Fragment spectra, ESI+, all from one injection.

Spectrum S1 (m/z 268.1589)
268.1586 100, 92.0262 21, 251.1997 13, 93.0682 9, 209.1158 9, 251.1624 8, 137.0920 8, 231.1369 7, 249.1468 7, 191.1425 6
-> Formula: undetermined. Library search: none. Elutes at 283 s.

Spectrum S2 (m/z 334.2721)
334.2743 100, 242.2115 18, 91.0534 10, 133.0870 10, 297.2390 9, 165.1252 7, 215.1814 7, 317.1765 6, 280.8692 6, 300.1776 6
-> Fragments with one fitting formula: 133.0870 C6H13O3+. Commonly read as 133.0870 (polyethylene glycol unit), though other structures fit. Formula: undetermined. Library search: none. Elutes at 285 s.

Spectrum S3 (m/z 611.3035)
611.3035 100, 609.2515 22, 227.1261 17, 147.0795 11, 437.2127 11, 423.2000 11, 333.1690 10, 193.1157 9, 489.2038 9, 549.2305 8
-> Ion formula probably C29H48NaO12+. The call may need more than this one scan. (p = 0.58). Elutes at 308 s.
Peaks: 611.3035 precursor | 437.2127 C21H34NaO8+ | 227.1261 C10H20NaO4+ | 147.0795 C10H11O+

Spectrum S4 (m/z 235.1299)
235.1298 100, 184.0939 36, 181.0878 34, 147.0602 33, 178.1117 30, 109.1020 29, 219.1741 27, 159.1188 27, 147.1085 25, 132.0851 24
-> The ion is C12H20NaO3+. Another ion of the same compound would help confirm this. Some main peaks are unassigned, so the spectrum may be mixed. Elutes at 312 s.

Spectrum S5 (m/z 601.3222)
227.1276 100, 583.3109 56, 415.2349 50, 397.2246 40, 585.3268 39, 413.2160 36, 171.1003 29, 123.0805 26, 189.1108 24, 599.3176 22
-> Neutral losses: H2O to 583.3109. Formula: undetermined. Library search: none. Elutes at 314 s.

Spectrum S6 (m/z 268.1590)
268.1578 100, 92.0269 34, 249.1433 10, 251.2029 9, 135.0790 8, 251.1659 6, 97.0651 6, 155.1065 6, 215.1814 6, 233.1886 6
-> Formula: undetermined. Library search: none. Elutes at 315 s.

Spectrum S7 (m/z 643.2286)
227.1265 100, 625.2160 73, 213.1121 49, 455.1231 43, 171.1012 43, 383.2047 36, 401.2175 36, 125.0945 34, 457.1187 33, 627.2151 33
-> Neutral losses: H2O to 625.2160. Formula: undetermined. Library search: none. Elutes at 316 s.

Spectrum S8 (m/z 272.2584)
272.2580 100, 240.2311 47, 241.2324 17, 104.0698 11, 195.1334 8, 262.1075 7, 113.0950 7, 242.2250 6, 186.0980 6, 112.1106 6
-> C16H34NO2+; most likely C16H33NO2 as [M+H]+. No structure assigned. Elutes at 318 s.

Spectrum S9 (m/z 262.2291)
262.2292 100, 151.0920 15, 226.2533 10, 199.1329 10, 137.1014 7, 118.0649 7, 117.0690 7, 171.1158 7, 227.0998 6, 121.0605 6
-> Fragments with one fitting formula: 118.0649 C8H8N+. Formula: undetermined. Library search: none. Elutes at 340 s.

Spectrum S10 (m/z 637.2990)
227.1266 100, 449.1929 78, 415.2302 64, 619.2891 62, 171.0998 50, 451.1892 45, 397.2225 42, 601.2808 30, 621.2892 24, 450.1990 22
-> Neutral losses: H2O to 619.2891. Formula: undetermined. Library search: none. Elutes at 341 s.

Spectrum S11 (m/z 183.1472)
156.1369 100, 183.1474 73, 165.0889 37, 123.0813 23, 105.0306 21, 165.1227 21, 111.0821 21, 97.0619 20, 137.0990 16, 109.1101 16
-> Neutral losses: HCN to 156.1369. Formula: undetermined. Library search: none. Elutes at 342 s.

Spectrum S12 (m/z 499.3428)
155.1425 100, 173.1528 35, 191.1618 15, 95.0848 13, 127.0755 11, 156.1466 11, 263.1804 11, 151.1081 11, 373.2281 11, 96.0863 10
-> Fragments with one fitting formula: 95.0848 C7H11+. Formula: undetermined. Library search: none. Elutes at 348 s.

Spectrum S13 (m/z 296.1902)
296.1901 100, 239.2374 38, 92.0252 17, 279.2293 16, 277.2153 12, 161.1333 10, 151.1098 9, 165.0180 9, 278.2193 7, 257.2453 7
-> Fragments with one fitting formula: 161.1333 C12H17+. Formula: undetermined. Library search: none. Elutes at 349 s.

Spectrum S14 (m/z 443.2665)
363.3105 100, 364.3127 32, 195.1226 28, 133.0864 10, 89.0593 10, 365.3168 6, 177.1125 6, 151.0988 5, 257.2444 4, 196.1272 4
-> Neutral losses: SO3 to 363.3105. Fragments with one fitting formula: 133.0864 C6H13O3+, 89.0593 C4H9O2+. Formula: undetermined. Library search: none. Elutes at 353 s.

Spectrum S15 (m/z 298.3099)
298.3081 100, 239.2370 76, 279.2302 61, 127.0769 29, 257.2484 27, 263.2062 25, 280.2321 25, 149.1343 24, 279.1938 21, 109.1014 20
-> Neutral losses: C3H9N to 239.2370. Formula: undetermined. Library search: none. Elutes at 360 s.

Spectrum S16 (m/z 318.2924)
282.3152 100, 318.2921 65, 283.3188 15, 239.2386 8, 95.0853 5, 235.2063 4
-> C19H41ClN+; most likely C19H40ClN as [M+H]+. No structure assigned. Likely class: Organonitrogen compounds. (p = 0.72). Elutes at 380 s.
Peaks: 318.2921 precursor | 282.3152 C19H40N+ (loss of HCl)

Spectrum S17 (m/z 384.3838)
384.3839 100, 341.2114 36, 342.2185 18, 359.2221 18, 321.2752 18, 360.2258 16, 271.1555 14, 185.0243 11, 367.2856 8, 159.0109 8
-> Ion formula probably C24H50NO2+. Some main peaks are unassigned, so the spectrum may be mixed. Elutes at 386 s.

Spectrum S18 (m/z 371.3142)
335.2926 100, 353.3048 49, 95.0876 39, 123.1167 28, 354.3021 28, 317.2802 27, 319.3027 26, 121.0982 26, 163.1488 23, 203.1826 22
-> Neutral losses: H2O to 353.3048, 2 H2O to 335.2926. Fragments with one fitting formula: 163.1488 C12H19+, 123.1167 C9H15+. Formula: undetermined. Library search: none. Elutes at 387 s.

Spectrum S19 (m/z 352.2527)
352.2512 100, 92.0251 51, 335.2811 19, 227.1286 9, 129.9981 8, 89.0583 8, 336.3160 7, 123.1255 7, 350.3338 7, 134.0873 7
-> Formula: undetermined. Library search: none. Elutes at 398 s.

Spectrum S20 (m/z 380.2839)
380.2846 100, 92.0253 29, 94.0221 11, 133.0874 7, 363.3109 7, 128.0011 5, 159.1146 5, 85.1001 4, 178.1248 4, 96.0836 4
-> Fragments with one fitting formula: 85.1001 C6H13+. Formula: undetermined. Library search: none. Elutes at 426 s.

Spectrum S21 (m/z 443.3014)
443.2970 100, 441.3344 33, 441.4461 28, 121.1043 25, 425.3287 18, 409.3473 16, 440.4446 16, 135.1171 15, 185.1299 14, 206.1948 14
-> Ion formula probably C25H39N4O3+. Elutes at 430 s.

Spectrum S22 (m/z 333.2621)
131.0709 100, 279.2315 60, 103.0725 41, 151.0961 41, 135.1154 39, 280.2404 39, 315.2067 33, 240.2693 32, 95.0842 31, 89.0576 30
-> Neutral losses: 3 H2O to 279.2315. Fragments with one fitting formula: 131.0709 C6H11O3+. Formula: undetermined. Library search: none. Elutes at 433 s.

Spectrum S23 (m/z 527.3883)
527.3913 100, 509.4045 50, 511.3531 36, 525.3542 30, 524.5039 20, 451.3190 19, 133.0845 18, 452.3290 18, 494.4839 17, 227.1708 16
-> Formula: undetermined. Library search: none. Elutes at 435 s.

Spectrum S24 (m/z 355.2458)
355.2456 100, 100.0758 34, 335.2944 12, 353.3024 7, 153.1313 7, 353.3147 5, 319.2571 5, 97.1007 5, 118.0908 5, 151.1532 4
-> Fragments with one fitting formula: 97.1007 C7H13+. Formula: undetermined. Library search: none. Elutes at 436 s.

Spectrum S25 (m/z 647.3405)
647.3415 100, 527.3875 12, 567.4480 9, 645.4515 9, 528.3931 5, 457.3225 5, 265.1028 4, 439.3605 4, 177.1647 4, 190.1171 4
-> Formula: undetermined. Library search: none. Elutes at 449 s.

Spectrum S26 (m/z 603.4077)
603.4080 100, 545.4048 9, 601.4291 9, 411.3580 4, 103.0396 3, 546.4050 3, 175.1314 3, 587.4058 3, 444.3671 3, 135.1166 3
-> Fragments with one fitting formula: 135.1166 C10H15+, 103.0396 C4H7O3+. Formula: undetermined. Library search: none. Elutes at 453 s.

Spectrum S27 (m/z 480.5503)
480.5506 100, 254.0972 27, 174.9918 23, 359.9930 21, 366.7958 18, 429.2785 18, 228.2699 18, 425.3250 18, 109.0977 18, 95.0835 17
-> Ion formula probably C33H70N+. Some main peaks are unassigned, so the spectrum may be mixed. Elutes at 599 s.

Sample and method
Listed for the study as a whole: Homo sapiens, environmental samples
Acquired on: maXis
Preparation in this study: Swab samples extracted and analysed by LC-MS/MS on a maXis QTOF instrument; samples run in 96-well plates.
Material: house floor surface
Dataset: Amazon skin and environmental samples
Repository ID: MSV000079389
